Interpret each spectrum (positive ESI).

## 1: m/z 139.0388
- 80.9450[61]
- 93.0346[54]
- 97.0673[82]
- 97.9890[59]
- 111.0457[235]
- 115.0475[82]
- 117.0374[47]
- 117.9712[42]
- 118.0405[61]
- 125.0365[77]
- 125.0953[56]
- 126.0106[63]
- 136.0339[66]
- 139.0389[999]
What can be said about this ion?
Best ion formula, uncertain: C7H7O3+. This spectrum alone may not be enough to confirm it. Elutes at 1.1 min.

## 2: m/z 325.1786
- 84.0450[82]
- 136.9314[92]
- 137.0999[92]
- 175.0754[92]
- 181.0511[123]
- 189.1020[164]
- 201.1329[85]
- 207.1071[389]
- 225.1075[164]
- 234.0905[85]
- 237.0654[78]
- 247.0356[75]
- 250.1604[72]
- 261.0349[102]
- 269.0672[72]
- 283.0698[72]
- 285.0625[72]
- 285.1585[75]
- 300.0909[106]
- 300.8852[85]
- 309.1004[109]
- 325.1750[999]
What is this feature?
Small ions: 84.0450 C4H6NO+. Commonly read as 84.0450 (glutamate or glutamine fragment), though other structures fit. Formula: undetermined. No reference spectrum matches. Elutes at 1.8 min.

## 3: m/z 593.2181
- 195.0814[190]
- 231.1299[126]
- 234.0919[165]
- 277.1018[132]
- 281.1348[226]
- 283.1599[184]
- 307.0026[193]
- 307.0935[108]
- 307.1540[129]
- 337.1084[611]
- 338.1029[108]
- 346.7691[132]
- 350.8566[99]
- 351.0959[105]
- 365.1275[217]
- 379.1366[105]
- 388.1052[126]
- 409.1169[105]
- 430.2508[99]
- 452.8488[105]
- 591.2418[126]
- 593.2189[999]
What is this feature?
Formula: undetermined. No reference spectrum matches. Elutes at 2.6 min.

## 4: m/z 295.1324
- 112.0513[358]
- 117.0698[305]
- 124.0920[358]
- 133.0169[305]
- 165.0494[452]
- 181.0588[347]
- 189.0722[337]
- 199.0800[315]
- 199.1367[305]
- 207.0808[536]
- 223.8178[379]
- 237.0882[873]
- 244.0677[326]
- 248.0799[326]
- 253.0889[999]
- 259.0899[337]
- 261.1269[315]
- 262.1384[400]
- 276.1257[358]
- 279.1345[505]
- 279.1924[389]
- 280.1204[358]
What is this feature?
The ion is C19H19O3+. A better scan would help confirm this. Much of the strong signal is not assigned to this ion. Elutes at 2.7 min.

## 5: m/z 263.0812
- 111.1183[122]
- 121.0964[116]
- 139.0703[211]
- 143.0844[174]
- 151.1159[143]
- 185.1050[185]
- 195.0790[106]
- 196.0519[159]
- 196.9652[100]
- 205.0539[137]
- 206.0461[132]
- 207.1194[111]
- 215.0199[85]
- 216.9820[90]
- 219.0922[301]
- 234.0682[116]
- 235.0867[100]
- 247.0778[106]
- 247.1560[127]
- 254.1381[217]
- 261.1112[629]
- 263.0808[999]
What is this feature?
Neutral losses: CO to 235.0867, CO2 to 219.0922. Small ions: 143.0844 C11H11+, 121.0964 C4H13N2O2+. Formula: undetermined. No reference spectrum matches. Elutes at 4.7 min.

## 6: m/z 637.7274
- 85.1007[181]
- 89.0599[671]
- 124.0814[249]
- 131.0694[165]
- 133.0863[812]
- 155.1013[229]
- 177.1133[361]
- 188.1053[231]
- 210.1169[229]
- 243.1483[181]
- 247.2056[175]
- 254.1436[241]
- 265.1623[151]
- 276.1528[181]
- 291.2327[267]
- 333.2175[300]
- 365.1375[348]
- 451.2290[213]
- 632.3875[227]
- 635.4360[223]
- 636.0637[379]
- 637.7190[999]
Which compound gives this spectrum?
Small ions: 133.0863 C6H13O3+, 89.0599 C4H9O2+, 85.1007 C6H13+. Commonly read as 133.0863 (polyethylene glycol unit), 89.0599 (polyethylene glycol unit), though other structures fit. Formula: undetermined. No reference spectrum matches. Elutes at 6.0 min.

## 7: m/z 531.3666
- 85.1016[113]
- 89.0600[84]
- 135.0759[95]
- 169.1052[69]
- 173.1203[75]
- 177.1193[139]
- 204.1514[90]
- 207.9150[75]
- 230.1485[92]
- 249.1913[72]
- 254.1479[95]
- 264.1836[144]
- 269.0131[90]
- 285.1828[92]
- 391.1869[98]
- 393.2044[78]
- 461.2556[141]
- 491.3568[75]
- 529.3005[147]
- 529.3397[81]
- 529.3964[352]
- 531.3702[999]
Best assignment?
Small ions: 89.0600 C4H9O2+, 85.1016 C6H13+. Commonly read as 89.0600 (polyethylene glycol unit), though other structures fit. Formula: undetermined. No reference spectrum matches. Elutes at 7.9 min.

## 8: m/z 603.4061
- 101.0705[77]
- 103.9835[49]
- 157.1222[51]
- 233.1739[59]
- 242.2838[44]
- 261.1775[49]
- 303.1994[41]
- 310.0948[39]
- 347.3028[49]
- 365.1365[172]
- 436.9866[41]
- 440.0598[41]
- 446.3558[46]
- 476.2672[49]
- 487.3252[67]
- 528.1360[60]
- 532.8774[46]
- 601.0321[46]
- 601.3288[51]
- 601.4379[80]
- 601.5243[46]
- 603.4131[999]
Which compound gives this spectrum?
Small ions: 157.1222 C9H17O2+, 101.0705 C4H9N2O+. Formula: undetermined. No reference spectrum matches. Elutes at 10.1 min.

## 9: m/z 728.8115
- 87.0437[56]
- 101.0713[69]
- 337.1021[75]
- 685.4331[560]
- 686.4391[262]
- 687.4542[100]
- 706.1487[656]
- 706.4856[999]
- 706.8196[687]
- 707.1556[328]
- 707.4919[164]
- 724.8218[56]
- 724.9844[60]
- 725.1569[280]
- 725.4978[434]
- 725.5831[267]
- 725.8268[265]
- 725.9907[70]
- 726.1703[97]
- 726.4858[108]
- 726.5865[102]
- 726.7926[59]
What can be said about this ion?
Small ions: 101.0713 C4H9N2O+, 87.0437 C4H7O2+. Formula: undetermined. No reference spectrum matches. Elutes at 10.6 min.

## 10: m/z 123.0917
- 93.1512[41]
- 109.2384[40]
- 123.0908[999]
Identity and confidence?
The ion is C7H11N2+. A better scan would help confirm this. Elutes at 10.9 min.

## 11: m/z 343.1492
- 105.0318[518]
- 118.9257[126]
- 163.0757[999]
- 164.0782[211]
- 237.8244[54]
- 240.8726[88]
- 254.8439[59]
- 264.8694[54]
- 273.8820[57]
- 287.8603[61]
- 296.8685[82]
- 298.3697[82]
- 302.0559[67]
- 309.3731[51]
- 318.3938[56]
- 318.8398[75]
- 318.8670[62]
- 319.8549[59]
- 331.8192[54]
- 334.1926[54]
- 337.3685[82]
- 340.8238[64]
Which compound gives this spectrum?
Best ion formula, uncertain: C19H23N2O2S+. A better scan would help confirm this. Estimated probability 0.66. Elutes at 11.2 min.
Annotated peaks: m/z 163.0757 C10H11O2+ loss of C9H12N2S

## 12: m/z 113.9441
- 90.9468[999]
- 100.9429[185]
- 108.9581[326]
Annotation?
Likely inorganic or metal-containing ion. Estimated probability 0.80. Elutes at 11.2 min.

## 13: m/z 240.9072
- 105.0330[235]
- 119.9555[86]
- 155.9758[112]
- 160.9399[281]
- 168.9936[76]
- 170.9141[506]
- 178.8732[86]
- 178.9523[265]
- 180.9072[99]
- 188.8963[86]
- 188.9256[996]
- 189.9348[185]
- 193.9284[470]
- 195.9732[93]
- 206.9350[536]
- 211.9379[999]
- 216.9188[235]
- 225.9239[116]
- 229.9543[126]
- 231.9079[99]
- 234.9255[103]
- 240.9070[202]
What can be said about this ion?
Likely inorganic or metal-containing ion. Estimated probability 0.65. Elutes at 11.3 min.

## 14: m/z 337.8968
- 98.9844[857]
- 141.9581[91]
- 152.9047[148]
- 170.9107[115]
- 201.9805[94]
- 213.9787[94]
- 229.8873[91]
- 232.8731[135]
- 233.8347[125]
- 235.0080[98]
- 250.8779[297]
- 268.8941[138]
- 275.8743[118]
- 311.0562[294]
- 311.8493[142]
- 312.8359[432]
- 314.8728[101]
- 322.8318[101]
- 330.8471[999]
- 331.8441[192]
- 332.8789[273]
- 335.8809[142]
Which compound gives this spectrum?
Likely inorganic or metal-containing ion. Estimated probability 0.65. Elutes at 11.3 min.

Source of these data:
Sample origin: Homo sapiens
MS platform: maXis
Material: feces
Project: Danone fermentation study
Tags: fecal, fermentation, fermented foods
Repository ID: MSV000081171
